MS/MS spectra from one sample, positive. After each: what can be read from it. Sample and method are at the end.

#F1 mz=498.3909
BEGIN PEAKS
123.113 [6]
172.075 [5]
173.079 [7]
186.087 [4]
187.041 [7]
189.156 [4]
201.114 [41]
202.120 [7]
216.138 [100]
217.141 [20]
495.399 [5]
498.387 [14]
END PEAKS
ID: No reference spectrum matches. Candidate ion formulas, none certain: C27H52N3O5+ (68% of fragment height). tR 12.8 min.

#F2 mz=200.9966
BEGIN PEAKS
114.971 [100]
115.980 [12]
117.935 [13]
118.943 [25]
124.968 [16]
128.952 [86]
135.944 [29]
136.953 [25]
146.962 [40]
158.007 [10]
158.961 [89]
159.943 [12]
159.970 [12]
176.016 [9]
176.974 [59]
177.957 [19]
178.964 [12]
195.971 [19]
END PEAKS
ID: Reads as inorganic or metal-containing ion. tR 15.0 min.

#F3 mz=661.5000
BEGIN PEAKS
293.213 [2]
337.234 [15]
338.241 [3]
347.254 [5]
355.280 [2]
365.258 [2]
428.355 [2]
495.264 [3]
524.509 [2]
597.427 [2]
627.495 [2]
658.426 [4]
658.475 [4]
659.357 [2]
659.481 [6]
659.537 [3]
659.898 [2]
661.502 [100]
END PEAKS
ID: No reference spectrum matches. Candidate ion formulas, none certain: C35H69N2O9+ (45% of fragment height). tR 10.7 min.

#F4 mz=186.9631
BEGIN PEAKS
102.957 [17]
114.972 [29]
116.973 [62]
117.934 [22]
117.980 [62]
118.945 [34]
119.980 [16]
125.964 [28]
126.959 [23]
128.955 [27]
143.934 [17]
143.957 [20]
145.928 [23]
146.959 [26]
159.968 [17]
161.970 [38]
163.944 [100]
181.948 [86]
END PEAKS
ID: Reads as inorganic or metal-containing ion. tR 15.0 min.

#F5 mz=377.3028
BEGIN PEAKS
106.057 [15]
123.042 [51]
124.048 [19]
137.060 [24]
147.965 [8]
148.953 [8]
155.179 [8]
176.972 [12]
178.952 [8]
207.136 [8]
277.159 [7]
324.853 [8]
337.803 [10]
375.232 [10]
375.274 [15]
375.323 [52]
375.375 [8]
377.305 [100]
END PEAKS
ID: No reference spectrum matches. Formula: undetermined. By mass alone: 155.179 C11H23+, 137.060 C8H9O2+. tR 11.4 min.

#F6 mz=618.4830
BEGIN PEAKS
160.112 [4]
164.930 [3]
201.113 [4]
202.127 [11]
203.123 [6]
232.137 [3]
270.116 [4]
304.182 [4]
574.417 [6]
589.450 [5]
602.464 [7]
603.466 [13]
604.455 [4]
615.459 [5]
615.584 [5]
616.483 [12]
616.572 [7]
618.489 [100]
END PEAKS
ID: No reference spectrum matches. Formula: undetermined. By mass alone: 160.112 C11H14N+. tR 13.9 min.

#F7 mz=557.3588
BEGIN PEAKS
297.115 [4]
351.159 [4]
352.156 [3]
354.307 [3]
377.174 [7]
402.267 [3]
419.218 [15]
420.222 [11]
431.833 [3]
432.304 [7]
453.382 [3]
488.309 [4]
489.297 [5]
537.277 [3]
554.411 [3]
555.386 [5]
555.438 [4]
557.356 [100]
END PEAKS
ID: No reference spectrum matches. Formula: undetermined. Precursor loses C5H8 to 489.297. tR 11.9 min.

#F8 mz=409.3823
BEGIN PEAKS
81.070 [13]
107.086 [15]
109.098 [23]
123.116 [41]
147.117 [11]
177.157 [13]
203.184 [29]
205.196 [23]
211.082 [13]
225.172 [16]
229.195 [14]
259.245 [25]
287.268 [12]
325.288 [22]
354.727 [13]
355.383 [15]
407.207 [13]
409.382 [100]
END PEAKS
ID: Tentative composition C30H49+. A better scan would help confirm this. tR 12.6 min.

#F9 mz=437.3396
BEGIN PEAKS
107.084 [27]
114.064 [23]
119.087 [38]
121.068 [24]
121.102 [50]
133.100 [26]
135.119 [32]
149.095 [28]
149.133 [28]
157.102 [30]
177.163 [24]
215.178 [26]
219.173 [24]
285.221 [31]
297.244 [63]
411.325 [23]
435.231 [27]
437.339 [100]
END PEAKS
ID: Tentative composition C30H45O2+. A better scan would help confirm this. tR 6.5 min.

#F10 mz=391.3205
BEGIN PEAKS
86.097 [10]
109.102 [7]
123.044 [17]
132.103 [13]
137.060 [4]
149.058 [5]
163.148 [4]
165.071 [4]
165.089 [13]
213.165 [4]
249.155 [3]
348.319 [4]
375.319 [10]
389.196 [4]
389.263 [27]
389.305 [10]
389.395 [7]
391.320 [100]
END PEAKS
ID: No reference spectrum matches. Formula: undetermined. By mass alone: 163.148 C12H19+, 137.060 C8H9O2+, 123.044 C7H7O2+. tR 9.8 min.

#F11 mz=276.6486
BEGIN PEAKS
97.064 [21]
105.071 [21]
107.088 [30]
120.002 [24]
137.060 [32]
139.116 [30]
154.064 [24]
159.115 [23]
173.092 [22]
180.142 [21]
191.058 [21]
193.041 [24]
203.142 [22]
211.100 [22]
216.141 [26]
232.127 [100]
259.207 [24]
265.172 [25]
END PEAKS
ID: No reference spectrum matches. Formula: undetermined. tR 7.0 min.

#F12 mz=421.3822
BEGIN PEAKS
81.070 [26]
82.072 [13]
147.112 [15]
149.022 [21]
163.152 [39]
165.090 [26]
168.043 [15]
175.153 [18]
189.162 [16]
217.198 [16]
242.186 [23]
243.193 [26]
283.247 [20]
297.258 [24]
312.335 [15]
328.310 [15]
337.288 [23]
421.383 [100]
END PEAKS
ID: Tentative composition C31H49+. A better scan would help confirm this. Some main peaks are unassigned, so the spectrum may be mixed. tR 12.2 min.

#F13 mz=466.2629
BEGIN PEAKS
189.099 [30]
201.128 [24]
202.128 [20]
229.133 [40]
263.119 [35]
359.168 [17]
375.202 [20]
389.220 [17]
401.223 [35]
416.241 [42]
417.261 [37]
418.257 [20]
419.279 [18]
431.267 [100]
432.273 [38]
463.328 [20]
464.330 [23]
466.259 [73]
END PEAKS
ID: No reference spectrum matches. Formula: undetermined. tR 10.9 min.

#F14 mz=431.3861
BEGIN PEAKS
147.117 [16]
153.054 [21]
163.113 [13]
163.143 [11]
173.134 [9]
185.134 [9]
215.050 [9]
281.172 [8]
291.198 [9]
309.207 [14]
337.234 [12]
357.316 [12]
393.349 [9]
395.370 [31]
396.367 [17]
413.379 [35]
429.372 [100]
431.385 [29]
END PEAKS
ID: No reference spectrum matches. Formula: undetermined. By mass alone: 147.117 C11H15+. tR 12.0 min.

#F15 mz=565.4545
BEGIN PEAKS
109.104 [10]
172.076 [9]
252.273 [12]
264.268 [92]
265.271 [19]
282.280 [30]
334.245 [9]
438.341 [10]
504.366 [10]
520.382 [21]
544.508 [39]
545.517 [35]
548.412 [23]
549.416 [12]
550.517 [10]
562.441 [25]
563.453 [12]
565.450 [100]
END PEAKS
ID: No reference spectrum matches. Formula: undetermined. tR 13.3 min.

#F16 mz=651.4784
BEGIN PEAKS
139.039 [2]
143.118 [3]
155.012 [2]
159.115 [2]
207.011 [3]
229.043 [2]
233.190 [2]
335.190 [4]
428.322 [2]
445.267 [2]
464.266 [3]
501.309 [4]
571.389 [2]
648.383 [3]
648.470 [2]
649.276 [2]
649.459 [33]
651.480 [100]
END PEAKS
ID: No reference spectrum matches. Formula: undetermined. By mass alone: 143.118 C7H15N2O+, 139.039 C7H7O3+. tR 8.6 min.

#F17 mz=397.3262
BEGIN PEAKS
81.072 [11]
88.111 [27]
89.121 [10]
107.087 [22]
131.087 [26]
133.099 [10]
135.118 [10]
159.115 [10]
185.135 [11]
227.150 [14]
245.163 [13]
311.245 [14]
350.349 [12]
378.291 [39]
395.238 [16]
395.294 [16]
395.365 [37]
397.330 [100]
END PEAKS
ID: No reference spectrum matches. Formula: undetermined. By mass alone: 88.111 C5H14N+. tR 10.6 min.

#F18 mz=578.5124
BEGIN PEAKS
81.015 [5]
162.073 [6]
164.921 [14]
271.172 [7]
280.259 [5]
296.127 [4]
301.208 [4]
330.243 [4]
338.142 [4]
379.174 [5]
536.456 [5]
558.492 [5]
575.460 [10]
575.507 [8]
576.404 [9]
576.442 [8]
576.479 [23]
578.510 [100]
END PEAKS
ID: Ion formula C34H69NNaO4+; adduct and structure open. Another ion of the same compound would help confirm this. tR 13.2 min.

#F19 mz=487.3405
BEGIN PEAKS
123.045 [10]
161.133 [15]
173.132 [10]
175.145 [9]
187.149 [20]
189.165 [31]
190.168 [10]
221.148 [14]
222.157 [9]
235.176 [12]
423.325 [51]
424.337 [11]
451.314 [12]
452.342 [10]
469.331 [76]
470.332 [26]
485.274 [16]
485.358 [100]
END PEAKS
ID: Tentative composition C30H47O5+. tR 8.5 min.

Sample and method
Organism: Mus musculus
Mass spectrometer: maXis
Preparation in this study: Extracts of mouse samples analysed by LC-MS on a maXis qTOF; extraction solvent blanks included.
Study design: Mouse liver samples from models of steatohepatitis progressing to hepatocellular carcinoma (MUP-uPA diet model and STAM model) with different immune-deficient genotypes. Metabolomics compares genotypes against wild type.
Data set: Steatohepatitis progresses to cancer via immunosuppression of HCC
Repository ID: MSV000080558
